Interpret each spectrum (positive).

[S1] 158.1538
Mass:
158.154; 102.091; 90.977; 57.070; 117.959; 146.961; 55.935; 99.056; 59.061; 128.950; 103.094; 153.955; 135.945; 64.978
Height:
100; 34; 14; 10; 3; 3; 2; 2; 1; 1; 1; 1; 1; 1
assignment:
C9H20NO+ precursor; C5H12NO+ (loss of C4H8); -; C4H9+; -; -; -; -; -; -; -; -; -; -
ID: Likely formula C9H19NO ([M+H]+, ion C9H20NO+). A better scan would help confirm this. Elutes at 581 s.
Possible structures for C9H19NO [M+H]+ (probability): 3-methyl-N-(2-methylpropyl)butanamide, CC(C)CNC(=O)CC(C)C: 0.04; N,N-dibutylformamide, CCCCN(C=O)CCCC: 0.04; N-(2-methylpropyl)pentanamide, CCCCC(=O)NCC(C)C: 0.04; other: 0.88

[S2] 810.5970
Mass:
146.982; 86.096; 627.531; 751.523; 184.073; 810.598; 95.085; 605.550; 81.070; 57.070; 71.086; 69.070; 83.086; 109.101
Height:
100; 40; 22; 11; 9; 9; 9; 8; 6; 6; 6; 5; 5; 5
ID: Ion formula probably C46H85NO8P+. A better scan would help confirm this. Much of the strong signal is not assigned to this ion. Elutes at 577 s.

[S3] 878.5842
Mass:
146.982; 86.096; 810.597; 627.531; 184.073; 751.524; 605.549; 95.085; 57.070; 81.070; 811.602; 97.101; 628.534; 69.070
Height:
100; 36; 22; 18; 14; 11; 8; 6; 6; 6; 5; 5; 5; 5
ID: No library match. No confident formula. Elutes at 577 s.

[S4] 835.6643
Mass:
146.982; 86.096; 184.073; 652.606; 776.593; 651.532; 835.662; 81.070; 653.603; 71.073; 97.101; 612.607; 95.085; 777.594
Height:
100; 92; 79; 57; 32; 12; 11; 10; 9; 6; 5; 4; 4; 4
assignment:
C2H5NaO4P+; C5H12N+; -; -; C44H84NNaO6P+ (loss of C3H9N); -; C47H93N2NaO6P+ precursor; C6H9+; -; -; C7H13+; -; C7H11+; -
ID: Likely formula C47H93N2O6P ([M+Na]+, ion C47H93N2NaO6P+). Class: Sphingolipids. Elutes at 578 s.

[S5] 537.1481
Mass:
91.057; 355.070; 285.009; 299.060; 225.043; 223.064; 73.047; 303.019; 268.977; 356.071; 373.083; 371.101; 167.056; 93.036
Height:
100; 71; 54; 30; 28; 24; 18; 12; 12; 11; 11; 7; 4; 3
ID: Likely siloxane background ion. Elutes at 575 s.

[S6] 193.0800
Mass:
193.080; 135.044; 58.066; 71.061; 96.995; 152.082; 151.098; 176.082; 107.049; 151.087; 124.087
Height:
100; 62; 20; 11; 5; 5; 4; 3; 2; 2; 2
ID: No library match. No confident formula. Elutes at 574 s.

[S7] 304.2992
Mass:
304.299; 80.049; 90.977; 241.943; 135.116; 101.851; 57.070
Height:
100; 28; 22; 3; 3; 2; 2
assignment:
C21H38N+ precursor; C5H6N+; -; -; C10H15+; -; C4H9+
ID: [M]+ of C21H38N; probably Cetylpyridinium, CCCCCCCCCCCCCCCC[n+]1ccccc1 or a near isomer. Class: Pyridines and derivatives. Elutes at 578 s.
Possible structures for C21H38N [M]+ (probability): Cetylpyridinium, CCCCCCCCCCCCCCCC[n+]1ccccc1: 0.79; other: 0.21

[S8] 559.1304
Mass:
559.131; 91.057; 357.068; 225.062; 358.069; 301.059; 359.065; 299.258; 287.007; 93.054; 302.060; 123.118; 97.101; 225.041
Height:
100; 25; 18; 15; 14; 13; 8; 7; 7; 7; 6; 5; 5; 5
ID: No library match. No confident formula. Elutes at 575 s.

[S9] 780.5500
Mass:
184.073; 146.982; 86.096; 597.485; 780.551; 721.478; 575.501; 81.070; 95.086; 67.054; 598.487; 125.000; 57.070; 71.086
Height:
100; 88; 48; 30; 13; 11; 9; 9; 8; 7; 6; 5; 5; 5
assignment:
C5H15NO4P+; -; C5H12N+; C32H70O7P+; C44H79NO8P+ precursor; C41H70O8P+ (loss of C3H9N); C37H67O4+; C6H9+; C7H11+; C5H7+; -; C2H6O4P+; C4H9+; C5H11+
ID: A weak lead: PC 36:5, C44H78NO8P, [M+H]+. Elutes at 577 s.

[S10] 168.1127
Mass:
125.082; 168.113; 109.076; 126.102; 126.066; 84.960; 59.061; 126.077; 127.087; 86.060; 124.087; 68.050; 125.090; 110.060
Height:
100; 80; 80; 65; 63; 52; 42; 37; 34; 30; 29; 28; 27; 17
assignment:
-; C8H14N3O+ precursor; C6H9N2+ (loss of C2H5NO); C6H12N3+ (loss of C2H2O); C5H8N3O+ (loss of C3H6); -; C2H7N2+; -; C6H11N2O+ (loss of C2H3N); C4H8NO+ (loss of C4H6N2); C6H10N3+ (loss of C2H4O); C4H6N+; -; C6H8NO+ (loss of C2H6N2)
ID: Ion formula C8H14N3O+; adduct and structure open. Elutes at 586 s.

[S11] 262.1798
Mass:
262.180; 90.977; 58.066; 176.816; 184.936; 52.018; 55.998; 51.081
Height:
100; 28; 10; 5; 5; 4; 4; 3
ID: Ion formula probably C16H24NO2+. Elutes at 567 s.

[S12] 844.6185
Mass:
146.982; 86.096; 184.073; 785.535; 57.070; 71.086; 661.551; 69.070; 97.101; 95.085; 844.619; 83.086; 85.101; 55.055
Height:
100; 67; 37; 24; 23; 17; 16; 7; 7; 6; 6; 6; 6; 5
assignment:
C2H5NaO4P+; C5H12N+; -; -; C4H9+; C5H11+; -; C5H9+; C7H13+; C7H11+; C48H88NNaO7P+ precursor; C6H11+; C6H13+; C4H7+
ID: Likely the lipid PC O-40:5 (C48H88NO7P, [M+Na]+). This ion alone may not settle the call. Elutes at 571 s.

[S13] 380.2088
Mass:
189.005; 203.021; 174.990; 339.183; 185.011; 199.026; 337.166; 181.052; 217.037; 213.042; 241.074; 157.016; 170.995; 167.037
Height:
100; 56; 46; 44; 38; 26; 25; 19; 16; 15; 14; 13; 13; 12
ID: Likely metal adduct ion. Elutes at 577 s.

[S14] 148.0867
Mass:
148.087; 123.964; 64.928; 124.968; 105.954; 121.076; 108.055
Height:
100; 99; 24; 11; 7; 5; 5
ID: Ion formula probably C8H10N3+. A better scan would help confirm this. Much of the strong signal is not assigned to this ion. Elutes at 570 s.

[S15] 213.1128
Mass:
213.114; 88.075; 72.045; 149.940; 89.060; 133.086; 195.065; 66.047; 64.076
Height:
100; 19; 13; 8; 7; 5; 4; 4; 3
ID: Likely inorganic or metal-containing ion. A better scan would help confirm this. Elutes at 574 s.

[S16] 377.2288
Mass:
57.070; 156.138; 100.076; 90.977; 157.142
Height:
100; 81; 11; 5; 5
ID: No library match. Candidate ion formulas, none certain: C17H33N2O7+ (81% of fragment height). Elutes at 564 s.

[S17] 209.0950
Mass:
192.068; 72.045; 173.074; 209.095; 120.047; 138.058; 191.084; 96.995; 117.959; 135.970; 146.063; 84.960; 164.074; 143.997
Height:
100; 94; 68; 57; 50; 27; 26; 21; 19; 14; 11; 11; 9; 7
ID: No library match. Candidate ion formulas, none certain: C7H17N2O3S+ (74% of fragment height). The first would be C7H16N2O3S as [M+H]+. Under C7H17N2O3S+: peaks explained: 192.068 C7H14NO3S+, 191.084 C7H15N2O2S+, 173.074 C7H13N2OS+, 164.074 C6H14NO2S+, 146.063 C6H12NOS+, 138.058 C4H12NO2S+, 120.047 C4H10NOS+, 96.995 CH5O3S+, 72.045 C3H6NO+. Precursor loses NH3 to 192.068, H2O to 191.084, 2 H2O to 173.074. Elutes at 568 s.

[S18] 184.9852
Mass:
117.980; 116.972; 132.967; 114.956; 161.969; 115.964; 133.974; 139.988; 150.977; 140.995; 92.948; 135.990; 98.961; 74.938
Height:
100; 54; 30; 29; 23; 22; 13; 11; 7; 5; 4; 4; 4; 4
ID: Likely inorganic or metal-containing ion. Elutes at 581 s.

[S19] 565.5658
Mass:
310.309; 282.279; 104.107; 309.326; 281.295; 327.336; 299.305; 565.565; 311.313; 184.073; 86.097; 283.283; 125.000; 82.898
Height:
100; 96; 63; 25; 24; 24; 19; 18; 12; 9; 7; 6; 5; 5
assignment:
C20H40NO+; C18H36NO+; C5H14NO+; C20H41N2+; C18H37N2+; C20H43N2O+; C18H39N2O+; C36H73N2O2+ precursor; -; -; C5H12N+; -; -; -
ID: [M+H]+ of C36H72N2O2; probably N-[2-(hexadecanoylamino)ethyl]octadecanamide, CCCCCCCCCCCCCCCCCC(=O)NCCNC(=O)CCCCCCCCCCCCCCC or a near isomer. Elutes at 584 s.
Possible structures for C36H72N2O2 [M+H]+ (probability): N-[2-(hexadecanoylamino)ethyl]octadecanamide, CCCCCCCCCCCCCCCCCC(=O)NCCNC(=O)CCCCCCCCCCCCCCC: 0.72; other: 0.28

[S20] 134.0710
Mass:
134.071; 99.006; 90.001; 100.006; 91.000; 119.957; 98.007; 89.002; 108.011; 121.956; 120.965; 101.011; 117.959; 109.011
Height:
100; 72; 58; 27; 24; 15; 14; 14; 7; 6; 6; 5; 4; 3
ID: Ion formula C7H8N3+; adduct and structure open. A better scan would help confirm this. Much of the strong signal is not assigned to this ion. Elutes at 564 s.

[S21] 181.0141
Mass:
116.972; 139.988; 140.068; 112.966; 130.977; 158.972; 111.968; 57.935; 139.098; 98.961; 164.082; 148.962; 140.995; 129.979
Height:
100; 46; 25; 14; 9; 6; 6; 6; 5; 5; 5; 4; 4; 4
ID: Likely inorganic or metal-containing ion. Elutes at 584 s.

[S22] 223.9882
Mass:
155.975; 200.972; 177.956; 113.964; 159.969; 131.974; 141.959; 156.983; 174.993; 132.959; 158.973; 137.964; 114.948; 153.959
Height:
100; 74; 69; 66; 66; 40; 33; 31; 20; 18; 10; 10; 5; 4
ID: Likely inorganic or metal-containing ion. Elutes at 577 s.

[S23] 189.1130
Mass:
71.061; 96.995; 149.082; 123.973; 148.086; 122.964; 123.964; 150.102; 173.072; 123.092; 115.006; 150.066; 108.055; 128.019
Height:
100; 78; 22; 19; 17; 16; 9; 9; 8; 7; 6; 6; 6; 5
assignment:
C3H7N2+; -; C7H9N4+ (loss of C3H4); -; C8H10N3+ (loss of C2H3N); -; -; C8H12N3+ (loss of C2HN); -; C7H11N2+ (loss of C3H2N2); -; -; C5H6N3+ (loss of C5H7N); -
ID: Likely formula C10H12N4 ([M+H]+, ion C10H13N4+). A better scan would help confirm this. Elutes at 565 s.
Possible structures for C10H12N4 [M+H]+ (probability): 2,5,7-trimethylpyrido[2,3-d]pyrimidin-4-amine, Cc1cc(C)c2c(N)nc(C)nc2n1: 0.37; 2,3,6,7-tetramethylpyrazino[2,3-b]pyrazine, Cc1nc2nc(C)c(C)nc2nc1C: 0.03; other: 0.60

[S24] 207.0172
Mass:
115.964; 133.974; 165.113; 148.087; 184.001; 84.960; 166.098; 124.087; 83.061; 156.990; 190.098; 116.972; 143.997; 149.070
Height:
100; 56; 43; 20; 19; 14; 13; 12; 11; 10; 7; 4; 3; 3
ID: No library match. No confident formula. Elutes at 585 s.

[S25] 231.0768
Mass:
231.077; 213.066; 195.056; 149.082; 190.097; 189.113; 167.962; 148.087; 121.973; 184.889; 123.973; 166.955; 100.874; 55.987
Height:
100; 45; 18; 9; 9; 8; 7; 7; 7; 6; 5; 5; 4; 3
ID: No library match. No confident formula. Precursor loses H2O to 213.066, 2 H2O to 195.056. Elutes at 568 s.

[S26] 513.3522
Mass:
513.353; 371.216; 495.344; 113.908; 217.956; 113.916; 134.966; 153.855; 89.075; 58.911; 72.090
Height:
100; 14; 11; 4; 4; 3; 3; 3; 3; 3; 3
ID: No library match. Candidate ion formulas, none certain: C27H49N2O7+ (33% of fragment height). The first would be C27H48N2O7 as [M+H]+. Under C27H49N2O7+: peaks explained: 495.344 C27H47N2O6+, 371.216 C18H31N2O6+. Elutes at 570 s.

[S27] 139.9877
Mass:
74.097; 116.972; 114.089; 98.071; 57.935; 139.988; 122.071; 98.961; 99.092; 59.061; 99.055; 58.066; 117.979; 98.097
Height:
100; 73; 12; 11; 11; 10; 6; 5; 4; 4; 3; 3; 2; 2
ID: Likely inorganic or metal-containing ion. A better scan would help confirm this. Elutes at 566 s.

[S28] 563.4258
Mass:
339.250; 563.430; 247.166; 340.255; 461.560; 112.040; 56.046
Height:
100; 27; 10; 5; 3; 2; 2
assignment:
C18H36NaO4+; C32H60NaO6+ precursor; C14H24NaO2+; -; -; -; -
ID: Ion formula probably C32H60NaO6+. Elutes at 575 s.

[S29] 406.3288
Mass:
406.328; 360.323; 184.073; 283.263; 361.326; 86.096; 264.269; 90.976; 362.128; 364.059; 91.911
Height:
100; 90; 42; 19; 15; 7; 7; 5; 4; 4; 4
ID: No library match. Candidate ion formulas, none certain: C23H45NNaO3+ (68% of fragment height). Precursor loses CH2O2 to 360.323. Elutes at 572 s.

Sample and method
Sample origin: Homo sapiens
MS platform: Q Exactive
Extract: 80% ethanol
Method: Luna 1.6 um C18 PS
Dose: dilution factor 5
Material: serum (NIST SRM 1950)
Title: NIST Standard Reference Material Human Serum - Column Comparability
Tags: GNPS, NIST, Serum, Chromatography
